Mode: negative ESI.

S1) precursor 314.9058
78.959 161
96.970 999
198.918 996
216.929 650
Reads as inorganic or metal-containing ion.

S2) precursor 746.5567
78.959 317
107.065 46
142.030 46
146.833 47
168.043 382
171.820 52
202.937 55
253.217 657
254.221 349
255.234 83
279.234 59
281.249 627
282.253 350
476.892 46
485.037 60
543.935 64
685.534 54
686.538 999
Likely the lipid SM 34:2;O2 (C39H77N2O6P, [M+HCOO]-). The selected precursor is its M+1 isotope peak.

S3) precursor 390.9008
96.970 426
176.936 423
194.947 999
Reads as inorganic or metal-containing ion.

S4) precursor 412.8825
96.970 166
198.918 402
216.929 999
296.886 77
Reads as inorganic or metal-containing ion.

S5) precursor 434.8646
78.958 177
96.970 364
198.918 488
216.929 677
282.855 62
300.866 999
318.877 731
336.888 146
Reads as inorganic or metal-containing ion.

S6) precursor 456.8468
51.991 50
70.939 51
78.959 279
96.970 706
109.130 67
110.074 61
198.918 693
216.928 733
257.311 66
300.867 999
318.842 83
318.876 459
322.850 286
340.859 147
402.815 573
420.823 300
Reads as inorganic or metal-containing ion.

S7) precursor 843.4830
96.960 56
152.996 123
253.218 406 = C16H29O2-
281.220 53
281.249 999 = C18H33O2-
745.507 475
Likely the lipid PI 32:1 (C41H77O13P, [M+Cl]-). This ion alone may not settle the call.

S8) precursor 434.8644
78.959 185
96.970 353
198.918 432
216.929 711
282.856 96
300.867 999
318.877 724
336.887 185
Reads as inorganic or metal-containing ion.

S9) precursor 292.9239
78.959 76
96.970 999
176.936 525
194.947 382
Reads as inorganic or metal-containing ion.

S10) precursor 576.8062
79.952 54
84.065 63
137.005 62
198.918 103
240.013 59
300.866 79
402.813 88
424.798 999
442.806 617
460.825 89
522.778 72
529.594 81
Reads as inorganic or metal-containing ion.

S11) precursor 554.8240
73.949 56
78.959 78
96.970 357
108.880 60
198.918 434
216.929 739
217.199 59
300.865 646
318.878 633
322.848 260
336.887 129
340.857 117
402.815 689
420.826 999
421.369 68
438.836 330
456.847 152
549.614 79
Reads as inorganic or metal-containing ion.

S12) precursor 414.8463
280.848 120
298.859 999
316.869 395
Reads as inorganic or metal-containing ion.

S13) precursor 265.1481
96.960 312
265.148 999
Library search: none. Tentative formulas, best first: C12H25O4S-, score 0.26.

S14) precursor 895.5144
96.960 414
281.249 854 = C18H33O2-
305.249 999 = C20H33O2-
306.251 49
409.016 50
703.045 50
797.534 333
Likely the lipid PI 36:3 (C45H81O13P, [M+Cl]-). This ion alone may not settle the call.

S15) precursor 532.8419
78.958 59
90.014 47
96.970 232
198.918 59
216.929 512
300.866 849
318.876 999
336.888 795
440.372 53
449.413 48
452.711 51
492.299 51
Reads as inorganic or metal-containing ion.

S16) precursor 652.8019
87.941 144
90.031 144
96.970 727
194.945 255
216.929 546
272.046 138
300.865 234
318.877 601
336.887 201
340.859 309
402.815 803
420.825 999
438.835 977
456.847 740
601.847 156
Reads as inorganic or metal-containing ion.

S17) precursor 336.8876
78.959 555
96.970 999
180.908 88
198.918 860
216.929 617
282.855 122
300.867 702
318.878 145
Reads as inorganic or metal-containing ion.

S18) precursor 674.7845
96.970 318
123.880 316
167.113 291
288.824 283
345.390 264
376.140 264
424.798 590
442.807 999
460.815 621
Reads as inorganic or metal-containing ion.

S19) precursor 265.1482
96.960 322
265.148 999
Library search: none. Tentative formulas, best first: C12H25O4S-, score 0.20.

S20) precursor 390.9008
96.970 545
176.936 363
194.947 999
Reads as inorganic or metal-containing ion.

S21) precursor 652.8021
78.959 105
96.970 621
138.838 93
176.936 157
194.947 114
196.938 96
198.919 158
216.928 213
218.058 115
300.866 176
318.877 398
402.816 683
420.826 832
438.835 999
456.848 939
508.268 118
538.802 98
Reads as inorganic or metal-containing ion.

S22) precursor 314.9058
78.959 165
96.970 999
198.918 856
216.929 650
Reads as inorganic or metal-containing ion.

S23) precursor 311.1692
71.889 6
81.034 6 = C5H5O-
104.039 7
183.012 38 = C8H7O3S-
232.091 8
311.169 999 = C17H27O3S- precursor
Tentative composition C17H27O3S-.
Ranked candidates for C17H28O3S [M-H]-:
C11-LAS, CCCCCCC(CCCC)c1ccc(S(=O)(=O)O)cc1: 0.23
4-undecan-3-ylbenzenesulfonic acid, CCCCCCCCC(CC)c1ccc(S(=O)(=O)O)cc1: 0.04
not listed: 0.73

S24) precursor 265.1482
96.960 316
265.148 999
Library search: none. Tentative formulas, best first: C12H25O4S-, score 0.24.

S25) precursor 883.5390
65.989 48
78.959 280 = O3P-
96.970 999 = H2O4P-
140.096 50
153.874 63
174.955 51
176.937 80
281.250 79 = C18H33O2-
331.095 57 = C14H20O7P-
658.761 59
785.522 67
883.529 62 = C47H80O13P- precursor
Likely formula C47H81O13P ([M-H]-, ion C47H80O13P-). This scan alone may not settle the call.

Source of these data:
Organism or sample type: Homo sapiens
Instrument: Thermo Q Exactive Orbitrap
Preparation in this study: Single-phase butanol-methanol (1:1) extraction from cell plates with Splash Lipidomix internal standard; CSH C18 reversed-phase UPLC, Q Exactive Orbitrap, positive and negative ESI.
Study design: Lipidomics of LNCaP AI prostate cancer cells, with THEM6 knockout clones studied against control cells. Runs are labelled T0, T1 and T7 across three independent experiments, and in positive and negative polarity.
Run details: method: negative polarity, reversed-phase C18; strain: LNCaP AI; extract: butanol-methanol (1:1); material: LNCaP AI cells
Project: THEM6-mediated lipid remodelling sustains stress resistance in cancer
